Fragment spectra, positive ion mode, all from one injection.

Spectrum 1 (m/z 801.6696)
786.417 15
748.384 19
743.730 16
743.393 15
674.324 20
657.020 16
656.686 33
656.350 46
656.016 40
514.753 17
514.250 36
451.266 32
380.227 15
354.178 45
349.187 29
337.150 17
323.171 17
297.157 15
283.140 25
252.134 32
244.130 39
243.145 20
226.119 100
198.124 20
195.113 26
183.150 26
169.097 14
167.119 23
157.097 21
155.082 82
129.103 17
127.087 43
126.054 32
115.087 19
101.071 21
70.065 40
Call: By mass alone: 167.119 C9H15N2O+, 115.087 C5H11N2O+, 101.071 C4H9N2O+, 70.065 C4H8N+. No confident formula. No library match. Retention 179 s.

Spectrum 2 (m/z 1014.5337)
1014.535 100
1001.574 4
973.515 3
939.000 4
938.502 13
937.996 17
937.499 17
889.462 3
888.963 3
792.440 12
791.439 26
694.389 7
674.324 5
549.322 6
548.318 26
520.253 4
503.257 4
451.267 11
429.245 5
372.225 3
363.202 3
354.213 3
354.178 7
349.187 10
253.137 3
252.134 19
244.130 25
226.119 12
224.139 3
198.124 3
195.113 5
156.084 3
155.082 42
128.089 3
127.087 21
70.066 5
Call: By mass alone: 70.066 C4H8N+. No confident formula. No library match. Retention 180 s.

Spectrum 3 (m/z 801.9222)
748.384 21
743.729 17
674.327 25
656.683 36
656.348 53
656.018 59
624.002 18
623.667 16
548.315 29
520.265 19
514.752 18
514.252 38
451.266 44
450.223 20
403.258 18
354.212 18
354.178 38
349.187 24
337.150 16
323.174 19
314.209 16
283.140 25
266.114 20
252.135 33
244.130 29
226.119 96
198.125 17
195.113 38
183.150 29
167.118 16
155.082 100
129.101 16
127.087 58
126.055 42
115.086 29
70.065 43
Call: By mass alone: 115.086 C5H11N2O+, 70.065 C4H8N+. No confident formula. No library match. Retention 180 s.

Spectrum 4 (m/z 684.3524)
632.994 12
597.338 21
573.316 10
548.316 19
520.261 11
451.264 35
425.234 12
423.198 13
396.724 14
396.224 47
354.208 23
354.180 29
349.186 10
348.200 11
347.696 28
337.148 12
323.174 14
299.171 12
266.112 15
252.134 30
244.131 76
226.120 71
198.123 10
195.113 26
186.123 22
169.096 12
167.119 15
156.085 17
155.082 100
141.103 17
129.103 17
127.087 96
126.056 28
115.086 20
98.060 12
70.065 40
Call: By mass alone: 129.103 C6H13N2O+, 126.056 C6H8NO2+, 115.086 C5H11N2O+, 70.065 C4H8N+. No confident formula. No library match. Retention 181 s.

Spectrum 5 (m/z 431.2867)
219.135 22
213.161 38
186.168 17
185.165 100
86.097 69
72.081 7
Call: Likely formula C20H38N4O6 ([M+H]+, ion C20H39N4O6+). Likely class: Polypeptides. Retention 182 s.
Peaks: 72.081: C4H10N+; 86.097: C5H12N+; 185.165: C10H21N2O+; 213.161: C11H21N2O2+; 219.135: C9H19N2O4+

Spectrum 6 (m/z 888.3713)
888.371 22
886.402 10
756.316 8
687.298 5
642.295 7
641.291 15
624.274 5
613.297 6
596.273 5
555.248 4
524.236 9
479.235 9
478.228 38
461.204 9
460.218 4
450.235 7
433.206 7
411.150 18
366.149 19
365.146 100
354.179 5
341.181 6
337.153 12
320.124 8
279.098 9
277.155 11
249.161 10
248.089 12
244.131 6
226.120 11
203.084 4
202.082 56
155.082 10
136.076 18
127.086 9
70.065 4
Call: Likely formula C39H53N9O15 ([M+H]+, ion C39H54N9O15+). Retention 182 s.
Chance of each structure for C39H53N9O15 [M+H]+: 0.15 CC(C)CC(NC(=O)C(Cc1ccc(O)cc1)NC(=O)C(CC(N)=O)NC(=O)C(N)CO)C(=O)NC(Cc1ccc(O)cc1)C(=O)NC(CC(=O)O)C(=O)NC(CC(N)=O)C(=O)O (in silico); 0.85 none of these
Peaks: 70.065: C4H8N+; 136.076: C8H10NO+; 202.082: C7H12N3O4+; 249.161: C14H21N2O2+; 888.371: C39H54N9O15+ (precursor)

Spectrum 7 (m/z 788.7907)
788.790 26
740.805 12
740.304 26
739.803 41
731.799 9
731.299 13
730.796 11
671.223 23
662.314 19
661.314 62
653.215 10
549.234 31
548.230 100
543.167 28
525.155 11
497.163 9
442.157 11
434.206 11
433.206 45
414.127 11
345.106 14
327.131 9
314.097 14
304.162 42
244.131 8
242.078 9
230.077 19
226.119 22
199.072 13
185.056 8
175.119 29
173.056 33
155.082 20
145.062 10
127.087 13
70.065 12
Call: By mass alone: 70.065 C4H8N+. No confident formula. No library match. Retention 183 s.

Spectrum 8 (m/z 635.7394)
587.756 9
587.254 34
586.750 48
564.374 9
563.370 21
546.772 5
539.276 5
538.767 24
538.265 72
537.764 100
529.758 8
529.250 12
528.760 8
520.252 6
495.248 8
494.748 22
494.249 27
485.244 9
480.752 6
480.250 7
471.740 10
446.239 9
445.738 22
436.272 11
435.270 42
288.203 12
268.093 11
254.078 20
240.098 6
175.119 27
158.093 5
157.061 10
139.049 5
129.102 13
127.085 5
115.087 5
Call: Losses from the precursor: H3PO4 to 537.764. By mass alone: 157.061 C6H9N2O3+, 115.087 C5H11N2O+. No confident formula. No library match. Retention 185 s.

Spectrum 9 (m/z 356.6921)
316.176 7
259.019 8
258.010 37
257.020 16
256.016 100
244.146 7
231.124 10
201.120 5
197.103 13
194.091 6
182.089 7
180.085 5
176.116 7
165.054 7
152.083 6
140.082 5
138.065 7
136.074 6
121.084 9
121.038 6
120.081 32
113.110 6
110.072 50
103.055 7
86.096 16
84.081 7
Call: By mass alone: 120.081 C8H10N+, 103.055 C8H7+, 86.096 C5H12N+, 84.081 C5H10N+. No confident formula. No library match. Retention 187 s.

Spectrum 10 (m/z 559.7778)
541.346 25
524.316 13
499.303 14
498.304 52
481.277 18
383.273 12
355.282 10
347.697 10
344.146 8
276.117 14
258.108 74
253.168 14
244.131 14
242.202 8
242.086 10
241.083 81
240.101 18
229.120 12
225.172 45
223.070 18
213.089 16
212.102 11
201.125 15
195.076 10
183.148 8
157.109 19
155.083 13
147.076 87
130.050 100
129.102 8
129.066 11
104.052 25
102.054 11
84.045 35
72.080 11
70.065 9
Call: By mass alone: 147.076 C5H11N2O3+, 130.050 C5H8NO3+, 102.054 C4H8NO2+, 84.045 C4H6NO+, 72.080 C4H10N+, 70.065 C4H8N+. No confident formula. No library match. Retention 190 s.

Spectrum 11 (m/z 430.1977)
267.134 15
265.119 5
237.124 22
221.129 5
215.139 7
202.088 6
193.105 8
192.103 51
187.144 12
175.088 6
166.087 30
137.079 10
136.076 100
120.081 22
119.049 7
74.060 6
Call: Likely Tyr-Thr-Phe, CC(O)C(NC(=O)C(N)Cc1ccc(O)cc1)C(=O)NC(Cc1ccccc1)C(=O)O or a close isomer (C22H27N3O6, [M+H]+). Likely class: Carboxylic acids and derivatives. Retention 190 s.
Chance of each structure for C22H27N3O6 [M+H]+: 0.74 Tyr-Thr-Phe, CC(O)C(NC(=O)C(N)Cc1ccc(O)cc1)C(=O)NC(Cc1ccccc1)C(=O)O; 0.26 none of these
Peaks: 74.060: C3H8NO+; 119.049: C8H7O+; 120.081: C8H10N+; 136.076: C8H10NO+; 166.087: C9H12NO2+; 175.088: C10H11N2O+; 187.144: C9H19N2O2+; 192.103: C11H14NO2+; 202.088: C12H12NO2+; 215.139: C10H19N2O3+; 221.129: C12H17N2O2+; 237.124: C12H17N2O3+; 265.119: C13H17N2O4+; 267.134: C13H19N2O4+

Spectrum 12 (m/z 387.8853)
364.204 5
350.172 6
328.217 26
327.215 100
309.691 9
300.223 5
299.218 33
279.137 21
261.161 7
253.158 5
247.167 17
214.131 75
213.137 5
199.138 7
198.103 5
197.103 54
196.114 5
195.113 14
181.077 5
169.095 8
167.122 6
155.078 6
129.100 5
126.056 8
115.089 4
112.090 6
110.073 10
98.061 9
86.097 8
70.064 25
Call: By mass alone: 126.056 C6H8NO2+, 86.097 C5H12N+, 70.064 C4H8N+. No confident formula. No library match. Retention 194 s.

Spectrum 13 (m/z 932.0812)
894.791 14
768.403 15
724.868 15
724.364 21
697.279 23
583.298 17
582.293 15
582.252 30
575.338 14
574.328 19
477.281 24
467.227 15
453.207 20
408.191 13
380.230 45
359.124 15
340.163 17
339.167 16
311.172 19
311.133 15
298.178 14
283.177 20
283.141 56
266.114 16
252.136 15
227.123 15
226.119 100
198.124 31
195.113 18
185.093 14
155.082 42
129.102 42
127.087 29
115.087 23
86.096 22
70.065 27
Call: By mass alone: 115.087 C5H11N2O+, 86.096 C5H12N+, 70.065 C4H8N+. No confident formula. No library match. Retention 195 s.

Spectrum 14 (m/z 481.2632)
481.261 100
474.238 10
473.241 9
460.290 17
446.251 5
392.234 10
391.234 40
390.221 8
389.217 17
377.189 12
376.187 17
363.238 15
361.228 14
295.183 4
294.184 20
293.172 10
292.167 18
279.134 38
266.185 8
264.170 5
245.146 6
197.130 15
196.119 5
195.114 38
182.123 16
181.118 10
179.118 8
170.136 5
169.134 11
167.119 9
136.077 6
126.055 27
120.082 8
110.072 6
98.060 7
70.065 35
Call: By mass alone: 167.119 C9H15N2O+, 136.077 C8H10NO+, 120.082 C8H10N+, 70.065 C4H8N+. No confident formula. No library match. Retention 197 s.

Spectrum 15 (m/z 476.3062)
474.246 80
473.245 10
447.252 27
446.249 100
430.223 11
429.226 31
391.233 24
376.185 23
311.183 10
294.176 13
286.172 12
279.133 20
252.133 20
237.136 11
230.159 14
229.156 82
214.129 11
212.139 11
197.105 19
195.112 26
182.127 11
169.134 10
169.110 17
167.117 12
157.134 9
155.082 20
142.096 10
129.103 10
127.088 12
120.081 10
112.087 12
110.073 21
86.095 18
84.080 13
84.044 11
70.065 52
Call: Tentative composition C20H46NO11+. A better scan would help confirm this. Much of the strong signal is not assigned to this ion. Retention 197 s.

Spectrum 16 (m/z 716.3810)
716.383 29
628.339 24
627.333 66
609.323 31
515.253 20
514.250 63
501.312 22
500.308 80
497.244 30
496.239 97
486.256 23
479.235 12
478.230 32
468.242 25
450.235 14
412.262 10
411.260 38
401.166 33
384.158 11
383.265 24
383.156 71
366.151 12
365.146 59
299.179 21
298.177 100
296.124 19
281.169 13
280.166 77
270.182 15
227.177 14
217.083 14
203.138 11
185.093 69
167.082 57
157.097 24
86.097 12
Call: Likely formula C31H53N7O12 ([M+H]+, ion C31H54N7O12+). Retention 198 s.
Peaks: 86.097: C5H12N+; 167.082: C8H11N2O2+; 185.093: C8H13N2O3+; 227.177: C12H23N2O2+; 270.182: C13H24N3O3+; 280.166: C14H22N3O3+; 296.124: C13H18N3O5+; 627.333: C28H47N6O10+ (C3H7NO2 lost); 716.383: C31H54N7O12+ (precursor)

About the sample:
Organism: Homo sapiens
Instrument: maXis
Time: time point 7
Material: saliva
Extract: methanol
Method: Vials
Dataset: SEED - Saliva Metabolomics
